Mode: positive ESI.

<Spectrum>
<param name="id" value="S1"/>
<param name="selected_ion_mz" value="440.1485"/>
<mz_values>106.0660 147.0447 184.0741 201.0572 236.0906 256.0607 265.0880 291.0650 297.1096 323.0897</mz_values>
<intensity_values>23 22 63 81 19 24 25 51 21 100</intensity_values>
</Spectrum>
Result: Fragments with one fitting formula: 106.0660 C7H8N+. Candidate ion formulas, none certain: C19H26N3O7S+, score 0.27. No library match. RT 213 s.

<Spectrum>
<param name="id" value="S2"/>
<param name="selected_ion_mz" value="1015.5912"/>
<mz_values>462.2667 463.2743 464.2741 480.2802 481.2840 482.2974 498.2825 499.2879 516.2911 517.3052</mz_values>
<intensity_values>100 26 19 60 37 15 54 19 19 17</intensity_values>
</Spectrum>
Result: No formula scored well. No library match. RT 273 s.

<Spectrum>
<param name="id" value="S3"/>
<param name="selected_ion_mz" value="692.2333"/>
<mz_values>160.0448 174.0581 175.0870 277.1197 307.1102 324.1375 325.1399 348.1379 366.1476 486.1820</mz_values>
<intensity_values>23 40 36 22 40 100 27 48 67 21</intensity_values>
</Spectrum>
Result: No formula scored well. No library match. RT 173 s.

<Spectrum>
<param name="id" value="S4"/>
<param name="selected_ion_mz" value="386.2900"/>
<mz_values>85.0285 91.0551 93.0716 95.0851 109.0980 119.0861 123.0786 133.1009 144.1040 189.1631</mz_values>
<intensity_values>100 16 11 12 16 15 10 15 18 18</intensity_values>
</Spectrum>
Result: Best ion formula, uncertain: C21H40NO5+. Confidence 0.82. RT 299 s.
Annotated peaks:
85.0285 C4H5O2+
91.0551 C7H7+
95.0851 C7H11+
119.0861 C9H11+
133.1009 C10H13+
189.1631 C14H21+

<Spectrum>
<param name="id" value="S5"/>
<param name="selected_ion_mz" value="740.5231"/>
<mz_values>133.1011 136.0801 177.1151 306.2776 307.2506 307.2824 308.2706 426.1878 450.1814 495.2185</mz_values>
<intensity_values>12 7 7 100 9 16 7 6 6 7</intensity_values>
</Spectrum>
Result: [M+H]+ of C41H74NO8P; probably LNAPE 18:2/N-18:2, CCCCCC=CCC=CCCCCCCCC(=O)NCCOP(=O)(O)OCC(O)COC(=O)CCCCCCCC=CCC=CCCCCC or a near isomer. Likely class: Glycerophospholipids. Confidence 0.80. RT 797 s.
Annotated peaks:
133.1011 C10H13+
306.2776 C20H36NO+
Structure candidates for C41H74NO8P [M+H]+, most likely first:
LNAPE 18:2/N-18:2, CCCCCC=CCC=CCCCCCCCC(=O)NCCOP(=O)(O)OCC(O)COC(=O)CCCCCCCC=CCC=CCCCCC (0.44)
CCCCCC=CCC=CCCCCCCCC(=O)NCCOP(=O)(O)OCC(O)COC(=O)CCCCCCCC=CC=CCCCCCC (0.16)
something else (0.40)

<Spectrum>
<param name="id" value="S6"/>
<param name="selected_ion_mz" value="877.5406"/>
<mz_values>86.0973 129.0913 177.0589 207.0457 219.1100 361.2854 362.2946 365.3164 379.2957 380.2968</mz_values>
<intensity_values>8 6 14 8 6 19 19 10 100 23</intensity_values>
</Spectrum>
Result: Fragments with one fitting formula: 129.0913 C7H13O2+, 86.0973 C5H12N+. No formula scored well. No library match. RT 323 s.

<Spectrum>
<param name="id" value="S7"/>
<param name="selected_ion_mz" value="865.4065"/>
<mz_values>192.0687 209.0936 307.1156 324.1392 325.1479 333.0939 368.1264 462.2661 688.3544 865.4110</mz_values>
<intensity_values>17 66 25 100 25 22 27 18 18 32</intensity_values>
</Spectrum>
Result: No formula scored well. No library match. RT 277 s.

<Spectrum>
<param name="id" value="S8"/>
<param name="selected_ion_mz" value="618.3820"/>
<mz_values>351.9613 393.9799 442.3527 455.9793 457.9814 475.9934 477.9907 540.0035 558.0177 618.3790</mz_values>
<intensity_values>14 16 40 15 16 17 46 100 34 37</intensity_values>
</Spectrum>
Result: Mass differences fit C6H8O6 to 442.3527. No formula scored well. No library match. RT 326 s.

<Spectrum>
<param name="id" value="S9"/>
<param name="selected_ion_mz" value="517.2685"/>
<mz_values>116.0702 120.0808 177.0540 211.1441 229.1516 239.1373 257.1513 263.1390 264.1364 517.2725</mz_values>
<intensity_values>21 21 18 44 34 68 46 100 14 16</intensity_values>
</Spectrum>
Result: Fragments with one fitting formula: 120.0808 C8H10N+, 116.0702 C5H10NO2+. No formula scored well. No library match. RT 225 s.

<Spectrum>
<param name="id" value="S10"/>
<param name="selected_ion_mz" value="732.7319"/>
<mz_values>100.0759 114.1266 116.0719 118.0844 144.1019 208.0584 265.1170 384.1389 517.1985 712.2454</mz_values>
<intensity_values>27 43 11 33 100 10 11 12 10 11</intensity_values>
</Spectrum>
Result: Fragments with one fitting formula: 100.0759 C5H10NO+. No formula scored well. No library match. RT 189 s.

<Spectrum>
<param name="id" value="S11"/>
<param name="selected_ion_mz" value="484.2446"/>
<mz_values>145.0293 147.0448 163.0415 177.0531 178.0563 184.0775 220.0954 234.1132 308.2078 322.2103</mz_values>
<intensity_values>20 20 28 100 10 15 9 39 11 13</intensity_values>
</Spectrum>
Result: Likely formula C26H33N3O6 ([M+H]+, ion C26H34N3O6+). Confidence 0.83. RT 218 s.
Annotated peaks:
145.0293 C9H5O2+
147.0448 C9H7O2+
177.0531 C8H7N3O2+•
220.0954 C12H14NO3+
234.1132 C13H16NO3+

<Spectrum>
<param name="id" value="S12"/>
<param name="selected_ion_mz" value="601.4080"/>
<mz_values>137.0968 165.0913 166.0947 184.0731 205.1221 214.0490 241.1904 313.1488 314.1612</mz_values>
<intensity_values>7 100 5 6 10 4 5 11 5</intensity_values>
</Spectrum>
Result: Best ion formula, uncertain: C36H57O7+. Confidence 0.76. RT 448 s.
Annotated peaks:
137.0968 C9H13O+
165.0913 C10H13O2+
205.1221 C13H17O2+

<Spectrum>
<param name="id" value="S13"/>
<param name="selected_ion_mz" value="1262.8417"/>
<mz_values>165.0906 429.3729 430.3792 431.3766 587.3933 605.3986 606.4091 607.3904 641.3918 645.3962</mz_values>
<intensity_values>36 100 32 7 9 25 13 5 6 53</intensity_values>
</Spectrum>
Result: Likely formula C35H58O9 ([2M+NH4]+, ion C70H120NO18+). Another ion of the same compound would help confirm this. Confidence 0.89. RT 449 s.
Annotated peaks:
165.0906 C10H13O2+
429.3729 C29H49O2+

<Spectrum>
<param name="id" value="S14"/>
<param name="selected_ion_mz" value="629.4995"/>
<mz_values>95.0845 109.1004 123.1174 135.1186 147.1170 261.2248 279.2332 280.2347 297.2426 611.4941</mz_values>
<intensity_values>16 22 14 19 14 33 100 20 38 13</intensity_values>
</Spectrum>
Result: Fragments with one fitting formula: 147.1170 C11H15+, 123.1174 C9H15+, 109.1004 C8H13+. No formula scored well. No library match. RT 348 s.

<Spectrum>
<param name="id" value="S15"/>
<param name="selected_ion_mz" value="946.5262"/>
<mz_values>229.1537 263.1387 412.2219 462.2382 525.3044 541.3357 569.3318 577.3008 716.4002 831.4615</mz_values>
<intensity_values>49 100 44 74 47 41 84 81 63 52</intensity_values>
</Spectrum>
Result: No formula scored well. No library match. RT 373 s.

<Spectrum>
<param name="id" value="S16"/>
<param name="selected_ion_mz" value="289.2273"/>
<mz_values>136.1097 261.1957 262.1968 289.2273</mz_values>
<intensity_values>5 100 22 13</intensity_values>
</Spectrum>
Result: Likely formula C18H28N2O ([M+H]+, ion C18H29N2O+). A better scan would help confirm this. Confidence 0.72. RT 210 s.
Annotated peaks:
261.1957 C16H25N2O+ (C2H4 lost)
289.2273 C18H29N2O+ (precursor)

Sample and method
Sample origin: Mus musculus
Instrument: maXis
Preparation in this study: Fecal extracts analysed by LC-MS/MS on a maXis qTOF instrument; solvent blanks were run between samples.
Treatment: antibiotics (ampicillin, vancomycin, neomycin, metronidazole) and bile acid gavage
Time: week 2, t=0
Method: maXis qTOF, LC-MS/MS
Material: feces
Data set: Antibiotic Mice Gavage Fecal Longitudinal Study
Tags: Bile Acids, Gavage Mice, Fecal Longitudinal
